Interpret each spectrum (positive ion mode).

{"title": 1, "selected_ion_mz": 228.1963, "charge_state": "1+", "peak_list": {"81.0701": [0.129, "C6H9+"],"83.0857": [0.023, "C6H11+"],"85.0652": [0.037, "C5H9O+"],"95.0855": [0.133, "C7H11+"],"99.0804": [0.017, "C6H11O+"],"105.0699": [0.019, "C8H9+"],"107.0855": [0.017, "C8H11+"],"109.1011": [0.038, "C8H13+"],"119.0857": [0.032, "C9H11+"],"123.1168": [0.017, "C9H15+"],"146.0600": 0.032,"147.1170": [0.060, "C11H15+ (C2H11NO2 lost)"],"163.9404": 0.036,"165.1273": [0.032, "C11H17O+ (C2H9NO lost)"],"175.1479": [0.028, "C13H19+ (2 H2O + NH3 lost)"],"193.1592": [0.018, "C13H21O+ (H2O + NH3 lost)"],"210.1855": [0.017, "C13H24NO+ (H2O lost)"],"228.1960": [1.000, "precursor"]}}
Likely formula C13H25NO2 ([M+H]+, ion C13H26NO2+). RT 233 s.
Candidates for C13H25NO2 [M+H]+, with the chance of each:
13-aminotridec-8-enoic acid, NCCCCC=CCCCCCCC(=O)O 0.24
1-(heptan-2-ylamino)cyclopentane-1-carboxylic acid, CCCCCC(C)NC1(C(=O)O)CCCC1 0.03
none of these 0.73

{"title": 2, "selected_ion_mz": 345.2084, "charge_state": "1+", "peak_list": {"79.0545": [0.132, "C6H7+"],"81.0701": [0.205, "C6H9+"],"91.0543": [0.174, "C7H7+"],"93.0700": [0.156, "C7H9+"],"95.0857": [0.218, "C7H11+"],"97.0107": 0.114,"105.0337": [0.119, "C7H5O+"],"105.0700": [0.123, "C8H9+"],"107.0857": [0.130, "C8H11+"],"111.0264": 0.130,"117.0700": [0.119, "C9H9+"],"123.0415": 0.122,"129.0700": [0.107, "C10H9+"],"208.0793": 0.323,"210.0552": 0.116,"309.1881": 0.243,"327.1987": [0.275, "C21H27O3+ (H2O lost)"],"345.2052": [1.000, "precursor"]}}
Tentative composition C21H29O4+. RT 237 s.

{"title": 3, "selected_ion_mz": 240.2323, "charge_state": "1+", "peak_list": {"81.0701": [0.171, "C6H9+"],"83.0857": 0.026,"88.0217": 0.363,"88.0757": [0.035, "C4H10NO+"],"89.0203": 0.022,"89.0251": 0.120,"90.0914": [0.374, "C4H12NO+"],"95.0856": [0.744, "C7H11+"],"97.1011": 0.024,"109.1012": [0.317, "C8H13+"],"151.1483": [0.039, "C11H19+ (C4H11NO lost)"],"240.2323": [1.000, "precursor"]}}
Likely formula C15H29NO ([M+H]+, ion C15H30NO+). RT 238 s.

{"title": 4, "selected_ion_mz": 384.1815, "charge_state": "1+", "peak_list": {"91.0543": 0.031,"107.0492": [0.330, "C7H7O+"],"119.0491": [0.095, "C8H7O+"],"121.0286": 0.036,"121.0648": [0.056, "C8H9O+"],"137.0597": [0.262, "C8H9O2+"],"169.1011": [0.071, "C13H13+"],"179.0855": 0.035,"197.0960": [0.165, "C14H13O+"],"213.0912": [0.151, "C14H13O2+"],"225.0912": [1.000, "C15H13O2+"],"237.0914": 0.031,"241.0863": [0.043, "C15H13O3+"],"243.1017": [0.323, "C15H15O3+"],"313.1217": 0.032,"319.1330": [0.071, "C21H19O3+ (CH7NO2 lost)"],"331.1332": [0.382, "C22H19O3+ (2 H2O + NH3 lost)"],"384.1811": [0.041, "precursor"]}}
Tentatively 2,6-bis[[2-hydroxy-3-(hydroxymethyl)phenyl]methyl]phenol, OCc1cccc(Cc2cccc(Cc3cccc(CO)c3O)c2O)c1O or a related isomer (C22H22O5, [M+NH4]+). RT 239 s.
Candidates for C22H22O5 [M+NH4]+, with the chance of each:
2,6-bis[[2-hydroxy-3-(hydroxymethyl)phenyl]methyl]phenol, OCc1cccc(Cc2cccc(Cc3cccc(CO)c3O)c2O)c1O 0.27
none of these 0.73

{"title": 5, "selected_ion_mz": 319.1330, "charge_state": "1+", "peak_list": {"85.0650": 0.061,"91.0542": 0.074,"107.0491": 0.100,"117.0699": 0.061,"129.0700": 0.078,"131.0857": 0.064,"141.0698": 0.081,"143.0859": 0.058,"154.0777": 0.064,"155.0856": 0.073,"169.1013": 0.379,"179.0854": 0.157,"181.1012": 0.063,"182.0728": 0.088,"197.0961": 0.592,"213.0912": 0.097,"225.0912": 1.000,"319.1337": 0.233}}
Formula candidates: C21H19O3+ 0.53. Under C21H19O3+: assigned ions: 225.0912 C15H13O2+, 213.0912 C14H13O2+, 197.0961 C14H13O+, 181.1012 C14H13+, 179.0854 C14H11+, 169.1013 C13H13+, 155.0856 C12H11+, 143.0859 C11H11+, 141.0698 C11H9+, 131.0857 C10H11+, 129.0700 C10H9+, 117.0699 C9H9+, 107.0491 C7H7O+, 91.0542 C7H7+, 85.0650 C5H9O+. RT 241 s.

{"title": 6, "selected_ion_mz": 261.0908, "charge_state": "1+", "peak_list": {"81.0699": 0.024,"91.0543": [0.034, "C7H7+"],"95.0858": 0.032,"105.0336": [0.083, "C7H5O+"],"107.0492": [0.029, "C7H7O+"],"115.0542": [0.028, "C9H7+"],"133.0287": [0.026, "C8H5O2+"],"155.0834": 0.026,"185.0965": 0.024,"205.1012": [0.082, "C16H13+ (C2O2 lost)"],"215.0858": [0.269, "C17H11+ (CH2O2 lost)"],"219.0808": [0.043, "C16H11O+ (C2H2O lost)"],"225.1276": 0.027,"233.0962": [0.131, "C17H13O+ (CO lost)"],"243.0802": [0.189, "C18H11O+ (H2O lost)"],"243.1376": 0.042,"244.0890": 0.040,"261.0908": [1.000, "precursor"]}}
Tentative composition C18H13O2+. RT 243 s.

{"title": 7, "selected_ion_mz": 301.0839, "charge_state": "1+", "peak_list": {"91.0542": [0.043, "C7H7+"],"93.0698": [0.041, "C7H9+"],"97.0648": [0.039, "C6H9O+"],"105.0336": [0.096, "C7H5O+"],"105.0701": [0.040, "C8H9+"],"107.0492": [0.045, "C7H7O+"],"107.0855": 0.032,"117.0699": [0.055, "C9H9+"],"121.1013": 0.031,"129.0698": [0.056, "C10H9+"],"141.0700": [0.035, "C11H9+"],"143.0856": [0.051, "C11H11+"],"155.0859": [0.037, "C12H11+"],"169.1008": 0.040,"195.1170": 0.035,"283.1326": 0.043,"283.1697": 0.075,"301.0838": [1.000, "precursor"]}}
Likely formula C18H14O3 ([M+Na]+, ion C18H14NaO3+). Another ion of the same compound would help confirm this. RT 244 s.

{"title": 8, "selected_ion_mz": 240.2324, "charge_state": "1+", "peak_list": {"81.0700": [0.241, "C6H9+"],"83.0856": 0.032,"88.0758": [0.044, "C4H10NO+"],"90.0914": [0.468, "C4H12NO+"],"95.0855": [1.000, "C7H11+"],"109.1012": [0.384, "C8H13+"],"135.0440": 0.104,"151.1481": [0.069, "C11H19+ (C4H11NO lost)"],"240.2322": [0.833, "precursor"]}}
Likely formula C15H29NO ([M+H]+, ion C15H30NO+). RT 244 s.

{"title": 9, "selected_ion_mz": 384.1812, "charge_state": "1+", "peak_list": {"91.0542": [0.118, "C7H7+"],"107.0492": [0.509, "C7H7O+"],"119.0492": [0.400, "C8H7O+"],"121.0648": [0.258, "C8H9O+"],"135.0440": [0.057, "C8H7O2+"],"137.0598": [0.841, "C8H9O2+"],"167.0703": 0.038,"197.0962": [0.079, "C14H13O+"],"210.0673": 0.059,"213.0913": [0.183, "C14H13O2+"],"225.0912": [1.000, "C15H13O2+"],"237.0912": [0.193, "C16H13O2+"],"241.0857": [0.177, "C15H13O3+"],"243.1018": [0.120, "C15H15O3+"],"255.1016": [0.073, "C16H15O3+"],"313.1224": [0.074, "C22H17O2+ (H9NO3 lost)"],"331.1332": [0.685, "C22H19O3+ (2 H2O + NH3 lost)"],"384.1861": 0.089}}
Tentatively 2,6-bis[[2-hydroxy-3-(hydroxymethyl)phenyl]methyl]phenol, OCc1cccc(Cc2cccc(Cc3cccc(CO)c3O)c2O)c1O or a related isomer (C22H22O5, [M+NH4]+). RT 245 s.
Candidates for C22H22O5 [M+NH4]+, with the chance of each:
2,6-bis[[2-hydroxy-3-(hydroxymethyl)phenyl]methyl]phenol, OCc1cccc(Cc2cccc(Cc3cccc(CO)c3O)c2O)c1O 0.27
none of these 0.73

{"title": 10, "selected_ion_mz": 331.1895, "charge_state": "1+", "peak_list": {"91.0541": [0.582, "C7H7+"],"93.0699": [0.591, "C7H9+"],"95.0855": [0.494, "C7H11+"],"105.0699": [0.667, "C8H9+"],"107.0492": [0.504, "C7H7O+"],"117.0698": [0.894, "C9H9+"],"119.0857": [0.810, "C9H11+"],"129.0698": [0.599, "C10H9+"],"131.0856": [0.715, "C10H11+"],"143.0856": [0.627, "C11H11+"],"145.1013": [0.514, "C11H13+"],"159.1169": [0.605, "C12H15+"],"161.0959": [0.509, "C11H13O+"],"213.1275": [0.572, "C15H17O+"],"269.1898": [0.580, "C19H25O+ (CH2O3 lost)"],"287.2000": [0.663, "C19H27O2+ (CO2 lost)"],"297.1857": 0.911,"315.1956": 1.000}}
The ion is C20H27O4+. RT 245 s.

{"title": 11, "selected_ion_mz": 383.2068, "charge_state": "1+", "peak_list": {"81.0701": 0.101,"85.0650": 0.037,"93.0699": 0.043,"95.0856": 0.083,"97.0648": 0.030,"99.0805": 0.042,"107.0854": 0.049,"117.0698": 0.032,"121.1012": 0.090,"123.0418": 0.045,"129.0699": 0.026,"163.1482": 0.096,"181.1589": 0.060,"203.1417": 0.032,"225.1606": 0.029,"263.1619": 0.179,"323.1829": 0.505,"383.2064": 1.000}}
Fragments with one fitting formula: 163.1482 C12H19+, 129.0699 C10H9+, 121.1012 C9H13+, 117.0698 C9H9+, 95.0856 C7H11+, 93.0699 C7H9+, 81.0701 C6H9+. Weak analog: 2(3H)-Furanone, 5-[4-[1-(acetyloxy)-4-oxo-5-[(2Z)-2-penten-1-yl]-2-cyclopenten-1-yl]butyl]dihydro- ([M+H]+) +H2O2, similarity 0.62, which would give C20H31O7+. RT 249 s.

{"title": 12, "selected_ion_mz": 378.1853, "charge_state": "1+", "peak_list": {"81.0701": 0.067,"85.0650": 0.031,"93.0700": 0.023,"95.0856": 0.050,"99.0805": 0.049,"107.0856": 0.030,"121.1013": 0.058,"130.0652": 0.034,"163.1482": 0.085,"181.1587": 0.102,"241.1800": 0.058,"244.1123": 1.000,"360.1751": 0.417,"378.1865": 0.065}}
Mass differences fit H2O to 360.1751. Fragments with one fitting formula: 163.1482 C12H19+, 121.1013 C9H13+, 95.0856 C7H11+, 81.0701 C6H9+. Formula candidates: C15H28N3O8+ 0.36; C17H33NO4PS+ 0.17. RT 249 s.

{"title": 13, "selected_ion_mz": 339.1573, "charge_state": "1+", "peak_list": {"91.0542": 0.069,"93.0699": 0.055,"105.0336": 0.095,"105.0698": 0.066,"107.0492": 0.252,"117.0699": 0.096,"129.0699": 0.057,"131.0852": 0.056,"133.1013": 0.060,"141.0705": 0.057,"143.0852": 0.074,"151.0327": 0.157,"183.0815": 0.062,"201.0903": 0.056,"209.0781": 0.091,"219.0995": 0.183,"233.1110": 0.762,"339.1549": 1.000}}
Tentative composition C19H24NaO4+. RT 255 s.

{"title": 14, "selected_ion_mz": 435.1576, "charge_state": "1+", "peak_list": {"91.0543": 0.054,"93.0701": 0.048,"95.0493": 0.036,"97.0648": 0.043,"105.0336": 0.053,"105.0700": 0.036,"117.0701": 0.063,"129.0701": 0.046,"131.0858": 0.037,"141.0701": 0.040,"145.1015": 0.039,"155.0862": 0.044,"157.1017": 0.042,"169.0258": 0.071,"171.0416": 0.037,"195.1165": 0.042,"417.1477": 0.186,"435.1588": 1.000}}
Mass differences fit H2O to 417.1477. Fragments with one fitting formula: 157.1017 C12H13+, 155.0862 C12H11+, 145.1015 C11H13+, 141.0701 C11H9+, 131.0858 C10H11+, 129.0701 C10H9+, 117.0701 C9H9+, 105.0700 C8H9+, 93.0701 C7H9+, 91.0543 C7H7+. Commonly read as 91.0543 (benzyl or tropylium), though other structures fit. Formula candidates: C21H27N2O6S+ 0.23; C24H23N2O6+ 0.14; C17H27N2O11+ 0.14. RT 257 s.

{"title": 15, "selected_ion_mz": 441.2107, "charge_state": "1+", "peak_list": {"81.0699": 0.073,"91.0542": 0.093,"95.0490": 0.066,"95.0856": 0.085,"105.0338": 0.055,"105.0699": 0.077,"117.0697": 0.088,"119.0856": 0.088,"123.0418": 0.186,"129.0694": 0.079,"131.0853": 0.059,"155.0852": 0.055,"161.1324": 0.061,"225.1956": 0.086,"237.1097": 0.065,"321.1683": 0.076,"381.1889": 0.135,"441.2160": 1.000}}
Mass differences fit C2H4O2 to 381.1889. Fragments with one fitting formula: 119.0856 C9H11+, 105.0699 C8H9+, 95.0856 C7H11+, 91.0542 C7H7+, 81.0699 C6H9+. Commonly read as 91.0542 (benzyl or tropylium), though other structures fit. RT 257 s.

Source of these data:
Sample origin: Marinobacter
Acquired on: Q Exactive
Study design: Small molecules were examined in the inhibitory zone of Marinobacter cultures. Cultures appear to be grown with and without 3 mM iron, with A and B series replicates, and compared by LC-MS/MS.
Preparation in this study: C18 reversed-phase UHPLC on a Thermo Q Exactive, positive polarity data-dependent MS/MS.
Title: Bacterial inhibitory zone exp 20190118
Tags: bacteria
Repository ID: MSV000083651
